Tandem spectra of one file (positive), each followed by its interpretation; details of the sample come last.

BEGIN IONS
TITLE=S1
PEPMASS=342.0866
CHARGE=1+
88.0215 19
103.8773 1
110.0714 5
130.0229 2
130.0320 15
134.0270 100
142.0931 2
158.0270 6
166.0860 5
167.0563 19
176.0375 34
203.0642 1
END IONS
Candidate ion formulas, none certain: C12H16N5O5S+, score 0.85. Top candidate: [M+H]+ of C12H15N5O5S. If C12H16N5O5S+: main product ions: 176.0375 C6H10NO3S+, 167.0563 C6H7N4O2+, 166.0860 C9H12NO2+, 158.0270 C6H8NO2S+, 134.0270 C4H8NO2S+, 130.0320 C5H8NOS+, 110.0714 C5H8N3+, 88.0215 C3H6NS+. Retention time: 8.2 min.

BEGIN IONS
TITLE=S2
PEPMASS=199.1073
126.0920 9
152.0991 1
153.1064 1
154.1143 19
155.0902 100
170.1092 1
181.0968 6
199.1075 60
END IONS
Ion formula C9H15N2O3+; adduct and structure open. This scan alone may not settle the call. Some main peaks are unassigned, so the spectrum may be mixed. Retention time: 8.2 min.

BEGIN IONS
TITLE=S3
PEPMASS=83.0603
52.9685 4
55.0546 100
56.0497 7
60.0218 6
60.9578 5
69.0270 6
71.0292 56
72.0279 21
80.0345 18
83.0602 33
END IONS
Likely formula C4H6N2 ([M+H]+, ion C4H7N2+). Retention time: 8.2 min.

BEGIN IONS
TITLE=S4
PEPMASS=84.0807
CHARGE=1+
56.0498 51 C3H6N+
57.9933 14
84.0807 100 C5H10N+ precursor
END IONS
Ion formula C5H10N+; adduct and structure open. This scan alone may not settle the call. Retention time: 8.2 min.
Chance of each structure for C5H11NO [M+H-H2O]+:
  Prolinol, OCC1CCCN1: 0.08
  piperidin-4-ol, OC1CCNCC1: 0.03
  none of these: 0.89

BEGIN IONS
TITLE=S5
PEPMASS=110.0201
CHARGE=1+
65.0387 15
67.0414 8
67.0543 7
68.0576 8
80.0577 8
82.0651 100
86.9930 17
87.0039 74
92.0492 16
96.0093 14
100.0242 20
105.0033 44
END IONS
Probably not a sample metabolite as such: magnesium adduct ion, MgC2H4N3O+. This scan alone may not settle the call. Retention time: 8.3 min.

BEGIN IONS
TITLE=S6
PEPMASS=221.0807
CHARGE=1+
91.0540 2
109.0655 1
111.9923 1
161.0596 17 C10H9O2+
163.0389 100 C9H7O3+
173.0636 1
175.0749 5 C11H11O2+
175.0867 3
175.1113 1
179.0704 2
193.0466 2
194.8829 1
203.0682 2
203.0836 2
217.2371 1
221.0780 26
END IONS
[M+H]+ of C12H12O4; best candidate, uncertain: hispolon, CC(=O)C=C(O)C=Cc1ccc(O)c(O)c1. Retention time: 8.3 min.
Chance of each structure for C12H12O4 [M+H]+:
  hispolon, CC(=O)C=C(O)C=Cc1ccc(O)c(O)c1: 0.52
  CC(=O)C=C(O)c1ccc2c(c1)OCCO2: 0.04
  none of these: 0.44

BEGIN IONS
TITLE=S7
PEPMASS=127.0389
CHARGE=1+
53.0390 4 C4H5+
53.9394 1
55.0182 4 C3H3O+
55.0544 1 C4H7+
57.0338 2 C3H5O+
57.9349 1
67.0544 1
69.0338 1 C4H5O+
71.0492 6 C4H7O+
79.0542 2
81.0335 5 C5H5O+
81.0699 15
82.0287 1
83.0489 2 C5H7O+
84.0446 2
85.0285 1 C4H5O2+
85.0648 8
99.0440 8 C5H7O2+
109.0283 4 C6H5O2+
109.0646 4
110.0236 3
127.0390 100 C6H7O3+ precursor
END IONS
Ion formula C6H7O3+; adduct and structure open. Retention time: 8.3 min.

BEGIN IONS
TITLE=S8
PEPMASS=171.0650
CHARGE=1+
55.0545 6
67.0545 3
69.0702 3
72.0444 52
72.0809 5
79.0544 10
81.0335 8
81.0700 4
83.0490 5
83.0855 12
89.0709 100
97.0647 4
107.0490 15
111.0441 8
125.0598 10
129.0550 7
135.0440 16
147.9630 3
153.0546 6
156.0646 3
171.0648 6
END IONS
Likely formula C8H10O4 ([M+H]+, ion C8H11O4+). Retention time: 8.4 min.

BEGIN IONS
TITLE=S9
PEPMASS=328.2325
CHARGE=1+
89.0597 64 C4H9O2+
107.0702 2
133.0859 61 C6H13O3+
151.0966 2
152.0709 1
177.1121 24 C8H17O4+
195.1226 4 C8H19O5+
221.1382 2
239.1488 5 C10H23O6+
283.1749 100 C12H27O7+
328.2351 7 C14H34NO7+ precursor
END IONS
[M+NH4]+ of C14H30O7; best candidate, uncertain: CCOCCOCCOCCOCCOCCOCCO. Class: Organooxygen compounds. Retention time: 8.4 min.
Chance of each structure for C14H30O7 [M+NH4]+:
  CCOCCOCCOCCOCCOCCOCCO: 0.63
  none of these: 0.37

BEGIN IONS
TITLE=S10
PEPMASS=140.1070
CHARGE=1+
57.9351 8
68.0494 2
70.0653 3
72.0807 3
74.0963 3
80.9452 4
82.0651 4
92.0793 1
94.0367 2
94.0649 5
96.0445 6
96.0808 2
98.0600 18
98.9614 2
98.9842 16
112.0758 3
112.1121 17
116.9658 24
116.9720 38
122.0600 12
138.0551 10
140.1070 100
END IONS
Best ion formula, uncertain: C8H14NO+. Retention time: 8.4 min.

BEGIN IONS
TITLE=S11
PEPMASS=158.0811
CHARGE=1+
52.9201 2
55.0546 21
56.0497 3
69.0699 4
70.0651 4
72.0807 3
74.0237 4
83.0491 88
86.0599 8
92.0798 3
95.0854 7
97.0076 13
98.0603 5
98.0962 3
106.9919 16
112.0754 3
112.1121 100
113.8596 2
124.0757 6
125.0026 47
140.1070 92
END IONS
Ion formula C7H12NO3+; adduct and structure open. This scan alone may not settle the call. Some main peaks are unassigned, so the spectrum may be mixed. Retention time: 8.5 min.

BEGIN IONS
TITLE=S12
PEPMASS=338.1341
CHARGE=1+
70.0288 8 C3H4NO+
74.0237 1
84.0445 2
99.0551 4
100.0392 4
117.0658 2
120.0808 79 C8H10N+
127.0502 25 C5H7N2O2+
145.0608 29 C5H9N2O3+
149.0599 2
155.0449 3
166.0863 100 C9H12NO2+
173.0557 28 C6H9N2O4+
177.1022 12 C10H13N2O+
191.0663 2
205.0978 2
223.1075 19 C11H15N2O3+
274.1184 38 C14H16N3O3+
292.1293 2
302.1137 2
320.1241 5 C15H18N3O5+
338.1323 5 C15H20N3O6+ precursor
END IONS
Tentatively Asp-Gly-Phe, NC(CC(=O)O)C(=O)NCC(=O)NC(Cc1ccccc1)C(=O)O or a related isomer (C15H19N3O6, [M+H]+). Retention time: 8.5 min.
Chance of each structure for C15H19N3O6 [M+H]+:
  Asp-Gly-Phe, NC(CC(=O)O)C(=O)NCC(=O)NC(Cc1ccccc1)C(=O)O: 0.22
  none of these: 0.78

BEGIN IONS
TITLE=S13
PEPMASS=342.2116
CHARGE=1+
59.0494 3
87.0440 11 C4H7O2+
89.0597 52 C4H9O2+
103.0390 87 C4H7O3+
103.0752 4 C5H11O2+
121.0859 3
131.0703 24 C6H11O3+
133.0859 40 C6H13O3+
147.0653 16 C6H11O4+
163.0963 15 C7H15O4+
165.1128 5 C7H17O4+
175.0965 17 C8H15O4+
177.1121 26 C8H17O4+
191.0913 13
195.1229 4 C8H19O5+
207.1228 4
235.1172 6
251.1486 21 C11H23O6+
269.1595 15 C11H25O7+
279.1435 13 C12H23O7+
297.1542 100 C12H25O8+
342.2124 15 C14H32NO8+ precursor
END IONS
Tentatively CCOC(=O)COCCOCCOCCOCCOCCO or a related isomer (C14H28O8, [M+NH4]+). Retention time: 8.5 min.
Chance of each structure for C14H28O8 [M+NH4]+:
  CCOC(=O)COCCOCCOCCOCCOCCO: 0.42
  none of these: 0.58

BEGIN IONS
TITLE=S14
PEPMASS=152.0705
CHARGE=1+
110.0600 100 C6H8NO+
111.0437 1
134.0599 1
152.0705 45 C8H10NO2+ precursor
END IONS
Tentatively Acetaminophen, CC(=O)Nc1ccc(O)cc1 or a related isomer (C8H9NO2, [M+H]+). Retention time: 8.5 min.
Chance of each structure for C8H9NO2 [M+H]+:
  Acetaminophen, CC(=O)Nc1ccc(O)cc1: 0.47
  3-Acetamidophenol, CC(=O)Nc1cccc(O)c1: 0.05
  none of these: 0.48

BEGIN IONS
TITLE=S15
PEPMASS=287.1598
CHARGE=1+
81.0698 9 C6H9+
83.0604 6 C4H7N2+
84.0444 23 C4H6NO+
95.0854 22 C7H11+
99.0804 84 C6H11O+
101.0710 24 C4H9N2O+
102.0551 7 C4H8NO2+
123.0804 46 C8H11O+
129.0658 51 C5H9N2O2+
130.0499 100 C5H8NO3+
140.1070 10 C8H14NO+
141.0910 48 C8H13O2+
147.0764 74 C5H11N2O3+
158.1175 38 C8H16NO2+
199.1438 6 C10H19N2O2+
241.1548 10 C12H21N2O3+
242.1382 11 C12H20NO4+
243.1335 6 C11H19N2O4+
252.1228 12 C13H18NO4+
269.1494 22 C13H21N2O4+
270.1335 11 C13H20NO5+
287.1601 40 C13H23N2O5+ precursor
END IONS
Likely formula C13H22N2O5 ([M+H]+, ion C13H23N2O5+). Retention time: 8.5 min.

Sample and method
Organism or sample type: Homo sapiens
Method: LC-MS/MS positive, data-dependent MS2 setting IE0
Material: urine
Treatment: nonsmokers
Study: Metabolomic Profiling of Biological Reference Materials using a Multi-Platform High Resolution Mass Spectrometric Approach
Tags: Metabolomics, Biofluid
